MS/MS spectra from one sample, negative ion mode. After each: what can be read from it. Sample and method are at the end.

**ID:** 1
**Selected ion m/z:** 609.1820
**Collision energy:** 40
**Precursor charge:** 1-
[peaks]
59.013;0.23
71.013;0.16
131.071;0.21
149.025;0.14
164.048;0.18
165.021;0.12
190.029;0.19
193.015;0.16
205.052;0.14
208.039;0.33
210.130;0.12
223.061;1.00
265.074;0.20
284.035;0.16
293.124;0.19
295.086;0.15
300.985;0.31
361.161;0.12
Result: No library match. No confident formula. It comes off at 5.4 min.

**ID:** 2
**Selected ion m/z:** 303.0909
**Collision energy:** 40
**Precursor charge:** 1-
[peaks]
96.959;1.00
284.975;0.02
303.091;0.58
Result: Ion C13H19O6S-, likely [M-H]- of C13H20O6S; structure open. Confidence 0.78. It comes off at 5.5 min.
Peak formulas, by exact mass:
96.959: HO4S-
303.091: C13H19O6S- precursor

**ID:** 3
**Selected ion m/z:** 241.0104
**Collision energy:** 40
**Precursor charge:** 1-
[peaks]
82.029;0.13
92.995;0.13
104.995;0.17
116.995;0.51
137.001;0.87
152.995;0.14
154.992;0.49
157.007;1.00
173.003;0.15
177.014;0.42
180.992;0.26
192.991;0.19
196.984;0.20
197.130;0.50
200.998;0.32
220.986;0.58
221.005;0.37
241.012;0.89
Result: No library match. No confident formula. It comes off at 5.5 min.

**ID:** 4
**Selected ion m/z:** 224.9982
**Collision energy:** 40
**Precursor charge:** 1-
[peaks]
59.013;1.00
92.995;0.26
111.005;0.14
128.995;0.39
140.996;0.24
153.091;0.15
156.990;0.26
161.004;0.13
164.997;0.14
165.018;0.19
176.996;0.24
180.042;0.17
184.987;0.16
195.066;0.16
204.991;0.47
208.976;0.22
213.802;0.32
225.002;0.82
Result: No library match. No confident formula. Mass differences fit HF to 204.991. The spectrum may be mixed. It comes off at 5.5 min.

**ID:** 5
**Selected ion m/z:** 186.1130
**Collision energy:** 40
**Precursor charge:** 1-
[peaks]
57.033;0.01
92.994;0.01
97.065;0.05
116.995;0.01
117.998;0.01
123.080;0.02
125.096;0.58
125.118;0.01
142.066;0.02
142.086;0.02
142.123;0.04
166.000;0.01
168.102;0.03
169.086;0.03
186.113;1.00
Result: Ion C9H16NO3-, likely [M-H]- of C9H17NO3; structure open. Confidence 0.88. It comes off at 5.5 min.
Peak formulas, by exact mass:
97.065: C6H9O- (loss of C3H7NO2)
123.080: C8H11O- (loss of CH5NO2)
125.096: C8H13O- (loss of CH3NO2)
142.123: C8H16NO- (loss of CO2)
168.102: C9H14NO2- (loss of H2O)
169.086: C9H13O3- (loss of NH3)
186.113: C9H16NO3- precursor

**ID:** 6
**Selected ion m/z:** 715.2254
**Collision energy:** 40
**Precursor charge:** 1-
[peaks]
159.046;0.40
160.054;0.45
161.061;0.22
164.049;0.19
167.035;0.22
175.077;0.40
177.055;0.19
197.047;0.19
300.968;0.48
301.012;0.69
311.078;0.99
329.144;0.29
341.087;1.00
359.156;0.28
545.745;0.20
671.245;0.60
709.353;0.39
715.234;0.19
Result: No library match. No confident formula. It comes off at 5.6 min.

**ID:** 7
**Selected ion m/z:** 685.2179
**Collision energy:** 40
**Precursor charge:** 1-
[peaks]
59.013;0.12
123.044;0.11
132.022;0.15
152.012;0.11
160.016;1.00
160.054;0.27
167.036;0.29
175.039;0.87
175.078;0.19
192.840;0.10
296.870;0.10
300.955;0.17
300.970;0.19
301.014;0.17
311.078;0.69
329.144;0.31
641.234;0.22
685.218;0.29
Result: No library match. No confident formula. It comes off at 5.6 min.

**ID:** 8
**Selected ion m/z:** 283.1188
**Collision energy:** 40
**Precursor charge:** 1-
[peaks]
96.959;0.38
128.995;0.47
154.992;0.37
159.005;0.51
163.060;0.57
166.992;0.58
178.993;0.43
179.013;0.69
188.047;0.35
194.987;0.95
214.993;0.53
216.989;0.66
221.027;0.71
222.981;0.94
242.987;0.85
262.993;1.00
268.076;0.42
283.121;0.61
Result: Best ion formula, uncertain: C14H19O6-. Some main peaks are unassigned, so the spectrum may be mixed. The spectrum may be mixed. It comes off at 5.6 min.

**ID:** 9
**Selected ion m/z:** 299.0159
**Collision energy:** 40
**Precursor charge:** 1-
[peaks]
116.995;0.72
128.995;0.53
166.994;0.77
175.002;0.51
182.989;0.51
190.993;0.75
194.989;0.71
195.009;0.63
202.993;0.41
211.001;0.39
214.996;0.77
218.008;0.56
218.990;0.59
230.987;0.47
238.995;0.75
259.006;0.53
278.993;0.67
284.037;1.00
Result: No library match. No confident formula. The spectrum may be mixed. It comes off at 5.7 min.

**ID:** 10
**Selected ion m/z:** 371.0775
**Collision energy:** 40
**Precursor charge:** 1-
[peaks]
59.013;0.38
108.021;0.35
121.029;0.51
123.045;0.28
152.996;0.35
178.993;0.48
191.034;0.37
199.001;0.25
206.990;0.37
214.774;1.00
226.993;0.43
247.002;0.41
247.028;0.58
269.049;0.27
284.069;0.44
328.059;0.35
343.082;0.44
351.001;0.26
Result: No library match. No confident formula. The spectrum may be mixed. It comes off at 5.8 min.

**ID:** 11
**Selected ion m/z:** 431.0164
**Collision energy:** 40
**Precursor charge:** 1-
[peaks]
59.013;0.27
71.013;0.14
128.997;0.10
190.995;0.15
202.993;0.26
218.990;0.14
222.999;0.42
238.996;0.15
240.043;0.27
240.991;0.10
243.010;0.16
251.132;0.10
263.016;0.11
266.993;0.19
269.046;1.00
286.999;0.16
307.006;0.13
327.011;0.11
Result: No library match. No confident formula. The spectrum may be mixed. It comes off at 5.8 min.

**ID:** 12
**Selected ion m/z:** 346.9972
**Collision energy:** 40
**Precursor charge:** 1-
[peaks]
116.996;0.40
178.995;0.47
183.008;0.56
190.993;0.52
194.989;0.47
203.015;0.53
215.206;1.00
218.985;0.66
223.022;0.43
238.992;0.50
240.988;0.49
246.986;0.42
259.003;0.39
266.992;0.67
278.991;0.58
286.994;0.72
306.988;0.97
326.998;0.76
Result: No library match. No confident formula. The spectrum may be mixed. It comes off at 5.8 min.

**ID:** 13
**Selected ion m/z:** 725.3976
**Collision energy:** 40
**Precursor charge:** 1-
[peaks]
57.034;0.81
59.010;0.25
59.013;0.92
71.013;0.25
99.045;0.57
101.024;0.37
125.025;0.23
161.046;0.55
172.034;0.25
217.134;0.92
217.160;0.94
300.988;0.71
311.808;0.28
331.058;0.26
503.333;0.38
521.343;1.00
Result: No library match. No confident formula. It comes off at 5.9 min.

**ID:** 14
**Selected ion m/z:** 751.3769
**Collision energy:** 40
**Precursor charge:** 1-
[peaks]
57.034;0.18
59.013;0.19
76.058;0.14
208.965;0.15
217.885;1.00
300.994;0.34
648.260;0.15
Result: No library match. No confident formula. It comes off at 5.9 min.

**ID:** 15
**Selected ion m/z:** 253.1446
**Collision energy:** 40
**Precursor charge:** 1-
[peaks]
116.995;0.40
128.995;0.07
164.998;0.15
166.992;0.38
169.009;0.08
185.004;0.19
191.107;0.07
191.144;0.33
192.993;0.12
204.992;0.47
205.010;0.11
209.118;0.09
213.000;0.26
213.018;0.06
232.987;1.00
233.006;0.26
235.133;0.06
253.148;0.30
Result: The ion is C14H21O4-. Some main peaks are unassigned, so the spectrum may be mixed. The spectrum may be mixed. It comes off at 5.9 min.

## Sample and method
Sample origin: Triticum aestivum
Mass spectrometer: Thermo Q Exactive HF-X Orbitrap
Strain: Zhoumai 22
Extract: 80% methanol
Method: negative polarity, C18
Material: grain
This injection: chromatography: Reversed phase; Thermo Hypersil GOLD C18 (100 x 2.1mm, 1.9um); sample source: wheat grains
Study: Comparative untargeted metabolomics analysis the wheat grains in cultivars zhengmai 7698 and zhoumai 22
